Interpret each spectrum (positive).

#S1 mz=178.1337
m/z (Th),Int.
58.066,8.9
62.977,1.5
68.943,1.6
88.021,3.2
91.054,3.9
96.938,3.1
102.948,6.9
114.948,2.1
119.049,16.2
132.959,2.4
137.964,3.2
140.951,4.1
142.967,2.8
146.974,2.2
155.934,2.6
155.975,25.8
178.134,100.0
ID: Ion formula probably C10H16N3+. The call may need more than this one scan. tR 499 s.

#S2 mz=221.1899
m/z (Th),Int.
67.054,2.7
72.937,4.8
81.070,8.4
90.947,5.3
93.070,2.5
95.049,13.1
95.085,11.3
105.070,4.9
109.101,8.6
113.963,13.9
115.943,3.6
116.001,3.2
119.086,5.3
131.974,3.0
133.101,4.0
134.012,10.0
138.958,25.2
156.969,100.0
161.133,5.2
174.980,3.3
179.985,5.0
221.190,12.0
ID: Likely inorganic or metal-containing ion. tR 422 s.

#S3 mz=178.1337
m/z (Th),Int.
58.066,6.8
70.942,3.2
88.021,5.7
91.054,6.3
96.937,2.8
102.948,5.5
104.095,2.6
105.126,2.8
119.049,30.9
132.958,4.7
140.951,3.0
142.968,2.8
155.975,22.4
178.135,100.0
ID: Ion formula probably C10H16N3+. The call may need more than this one scan. tR 377 s.

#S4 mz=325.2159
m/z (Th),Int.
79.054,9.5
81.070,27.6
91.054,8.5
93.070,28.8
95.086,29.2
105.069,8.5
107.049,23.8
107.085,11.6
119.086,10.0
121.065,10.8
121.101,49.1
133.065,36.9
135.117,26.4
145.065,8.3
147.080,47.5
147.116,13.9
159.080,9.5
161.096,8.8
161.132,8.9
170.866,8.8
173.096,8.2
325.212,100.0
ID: Ranked ion formulas (unconfirmed): C22H29O2+ (score 0.88, explains 92%). Under C22H29O2+: main product ions: 173.096 C12H13O+, 161.132 C12H17+, 161.096 C11H13O+, 159.080 C11H11O+, 147.116 C11H15+, 147.080 C10H11O+, 145.065 C10H9O+, 135.117 C10H15+, 133.065 C9H9O+, 121.101 C9H13+, 121.065 C8H9O+, 119.086 C9H11+, 107.085 C8H11+, 107.049 C7H7O+, 105.069 C8H9+, 95.086 C7H11+, 93.070 C7H9+, 91.054 C7H7+, 81.070 C6H9+, 79.054 C6H7+. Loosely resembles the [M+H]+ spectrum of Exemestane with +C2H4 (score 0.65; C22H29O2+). tR 368 s.

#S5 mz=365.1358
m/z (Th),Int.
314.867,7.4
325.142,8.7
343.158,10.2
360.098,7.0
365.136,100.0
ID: Ion formula probably C20H22NaO5+. tR 382 s.

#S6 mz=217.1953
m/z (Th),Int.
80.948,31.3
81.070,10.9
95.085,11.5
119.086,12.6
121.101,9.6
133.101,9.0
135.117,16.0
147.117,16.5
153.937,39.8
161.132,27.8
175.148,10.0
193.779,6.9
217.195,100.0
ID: Ion formula C16H25+; adduct and structure open. tR 406 s.
Peak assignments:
- m/z 81.070 C6H9+
- m/z 95.085 C7H11+
- m/z 119.086 C9H11+
- m/z 121.101 C9H13+
- m/z 133.101 C10H13+
- m/z 135.117 C10H15+
- m/z 147.117 C11H15+
- m/z 161.132 C12H17+
- m/z 175.148 C13H19+
- m/z 217.195 precursor

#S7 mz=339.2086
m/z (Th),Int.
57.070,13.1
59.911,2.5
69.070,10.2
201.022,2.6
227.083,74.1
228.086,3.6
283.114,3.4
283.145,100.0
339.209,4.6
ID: Neutral losses: C4H8 to 283.145. Low-mass fragments fit 69.070 C5H9+, 57.070 C4H9+. Ranked ion formulas (unconfirmed): C20H32ClO2+ (score 0.08, explains 79%). tR 405 s.

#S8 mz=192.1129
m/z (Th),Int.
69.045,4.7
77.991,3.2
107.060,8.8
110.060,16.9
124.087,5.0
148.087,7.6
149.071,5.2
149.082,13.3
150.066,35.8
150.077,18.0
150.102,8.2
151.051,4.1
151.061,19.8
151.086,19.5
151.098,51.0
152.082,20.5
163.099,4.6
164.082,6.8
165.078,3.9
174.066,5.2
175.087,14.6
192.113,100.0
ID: Ion formula probably C10H14N3O+. tR 702 s.
Peak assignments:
- m/z 69.045 C3H5N2+
- m/z 107.060 C6H7N2+
- m/z 110.060 C6H8NO+
- m/z 124.087 C6H10N3+
- m/z 148.087 C8H10N3+
- m/z 149.071 C8H9N2O+
- m/z 150.066 C7H8N3O+
- m/z 150.102 C8H12N3+
- m/z 151.086 C8H11N2O+
- m/z 152.082 C7H10N3O+
- m/z 164.082 C8H10N3O+
- m/z 175.087 C10H11N2O+
- m/z 192.113 precursor

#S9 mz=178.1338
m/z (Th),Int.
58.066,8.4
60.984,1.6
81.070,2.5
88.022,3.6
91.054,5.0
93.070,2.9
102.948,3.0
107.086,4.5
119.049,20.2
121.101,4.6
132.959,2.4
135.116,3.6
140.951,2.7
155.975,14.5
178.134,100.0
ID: Ion formula probably C10H16N3+. The call may need more than this one scan. tR 408 s.

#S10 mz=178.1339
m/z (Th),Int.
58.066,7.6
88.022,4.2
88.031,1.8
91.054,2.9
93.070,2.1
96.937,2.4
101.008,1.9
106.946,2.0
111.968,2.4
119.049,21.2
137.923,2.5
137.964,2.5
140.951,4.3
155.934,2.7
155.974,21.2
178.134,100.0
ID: Ion formula probably C10H16N3+. The call may need more than this one scan. tR 469 s.

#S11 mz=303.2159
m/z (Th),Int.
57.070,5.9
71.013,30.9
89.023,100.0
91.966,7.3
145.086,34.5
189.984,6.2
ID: [M+H]+ of C16H30O5; best candidate, uncertain: dibutyl 2-butoxybutanedioate, CCCCOC(=O)CC(OCCCC)C(=O)OCCCC. tR 434 s.
Peak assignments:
- m/z 57.070 C4H9+
- m/z 71.013 C3H3O2+
- m/z 89.023 C3H5O3+
- m/z 145.086 C7H13O3+
Structure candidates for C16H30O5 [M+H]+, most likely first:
- dibutyl 2-butoxybutanedioate, CCCCOC(=O)CC(OCCCC)C(=O)OCCCC, p=60%
- bis(2-methylpropyl) 2-(2-methylpropoxy)butanedioate, CC(C)COC(=O)CC(OCC(C)C)C(=O)OCC(C)C, p=9%
- not listed, p=31%

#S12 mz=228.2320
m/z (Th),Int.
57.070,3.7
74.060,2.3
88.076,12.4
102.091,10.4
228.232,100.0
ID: Tentatively Tetradecanamide, CCCCCCCCCCCCCC(N)=O or a related isomer (C14H29NO, [M+H]+). Likely class: Fatty Acyls. tR 408 s.
Peak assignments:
- m/z 57.070 C4H9+
- m/z 74.060 C3H8NO+
- m/z 88.076 C4H10NO+
- m/z 102.091 C5H12NO+
- m/z 228.232 precursor
Structure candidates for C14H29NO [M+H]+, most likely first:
- Tetradecanamide, CCCCCCCCCCCCCC(N)=O, p=64%
- N-pentylnonanamide, CCCCCCCCC(=O)NCCCCC, p=6%
- N-hexyloctanamide, CCCCCCCC(=O)NCCCCCC, p=5%
- N-nonylpentanamide, CCCCCCCCCNC(=O)CCCC, p=4%
- N-ethyldodecanamide, CCCCCCCCCCCC(=O)NCC, p=3%
- not listed, p=18%

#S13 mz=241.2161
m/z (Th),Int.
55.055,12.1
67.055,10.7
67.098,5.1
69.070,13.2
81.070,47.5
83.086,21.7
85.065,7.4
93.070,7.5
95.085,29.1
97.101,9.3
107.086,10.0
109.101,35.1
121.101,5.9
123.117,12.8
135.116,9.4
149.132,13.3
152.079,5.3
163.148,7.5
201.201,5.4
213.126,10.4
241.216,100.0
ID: Likely formula C15H28O2 ([M+H]+, ion C15H29O2+). tR 374 s.
Peak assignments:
- m/z 55.055 C4H7+
- m/z 67.055 C5H7+
- m/z 69.070 C5H9+
- m/z 81.070 C6H9+
- m/z 83.086 C6H11+
- m/z 85.065 C5H9O+
- m/z 93.070 C7H9+
- m/z 95.085 C7H11+
- m/z 97.101 C7H13+
- m/z 107.086 C8H11+
- m/z 109.101 C8H13+
- m/z 121.101 C9H13+
- m/z 123.117 C9H15+
- m/z 163.148 C12H19+
- m/z 241.216 precursor

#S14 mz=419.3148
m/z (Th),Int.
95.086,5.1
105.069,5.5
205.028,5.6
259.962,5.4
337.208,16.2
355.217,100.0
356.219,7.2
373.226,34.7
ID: Low-mass fragments fit 105.069 C8H9+, 95.086 C7H11+. tR 424 s.

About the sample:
Species: Homo sapiens
Acquired on: Q Exactive
Time: Visit2
Sampling clock time: 11:15
Extract: methanol-water (4:1)
Material: blood plasma
Method: C18 positive mode Q Exactive
Clinical group: sleep deprivation
Study: ONR Primary - Human-Plasma
Tags: GNPS, metabolomics, sleep, humans
MassIVE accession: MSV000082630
